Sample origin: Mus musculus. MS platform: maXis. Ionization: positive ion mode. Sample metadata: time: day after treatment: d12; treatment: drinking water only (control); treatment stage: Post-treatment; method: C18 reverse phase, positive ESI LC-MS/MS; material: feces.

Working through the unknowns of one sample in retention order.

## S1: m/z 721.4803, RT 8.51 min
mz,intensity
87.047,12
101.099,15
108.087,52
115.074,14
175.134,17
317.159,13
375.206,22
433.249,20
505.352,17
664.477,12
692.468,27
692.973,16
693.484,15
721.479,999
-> Neutral losses: CO to 693.484.

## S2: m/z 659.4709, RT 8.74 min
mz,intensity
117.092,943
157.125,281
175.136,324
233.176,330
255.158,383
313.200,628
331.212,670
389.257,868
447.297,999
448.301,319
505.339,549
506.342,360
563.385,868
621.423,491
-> No confident match or formula.

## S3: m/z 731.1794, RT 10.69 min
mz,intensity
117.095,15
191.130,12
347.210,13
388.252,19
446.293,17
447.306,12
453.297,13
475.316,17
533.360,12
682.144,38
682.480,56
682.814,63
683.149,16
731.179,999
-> Ion formula probably C32H36NaO18+. A better scan would help confirm this.

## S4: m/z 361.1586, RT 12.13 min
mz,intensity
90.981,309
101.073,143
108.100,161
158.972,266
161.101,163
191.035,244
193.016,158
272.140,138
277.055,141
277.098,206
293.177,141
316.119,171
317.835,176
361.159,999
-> Not annotated.

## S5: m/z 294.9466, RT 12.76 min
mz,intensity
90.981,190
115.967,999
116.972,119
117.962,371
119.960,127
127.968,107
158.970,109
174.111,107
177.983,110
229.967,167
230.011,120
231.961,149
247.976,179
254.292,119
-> Likely inorganic or metal-containing ion.

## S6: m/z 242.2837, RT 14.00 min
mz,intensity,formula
100.113,322,C6H14N+
101.116,45,
107.060,81,
128.143,75,C8H18N+
129.147,41,
130.159,165,C8H20N+
142.158,999,C9H20N+
143.162,58,
158.968,68,
184.204,228,
186.221,354,C12H28N+ loss of C4H8
187.225,127,
196.107,41,
242.284,757,C16H36N+ (precursor)
-> Composition C16H36N+; not identified further. Class: Organonitrogen compounds. A better scan would help confirm this.

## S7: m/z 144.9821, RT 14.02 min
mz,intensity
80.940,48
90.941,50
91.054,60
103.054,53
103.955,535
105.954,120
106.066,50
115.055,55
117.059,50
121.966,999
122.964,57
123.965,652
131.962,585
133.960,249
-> Likely inorganic or metal-containing ion.
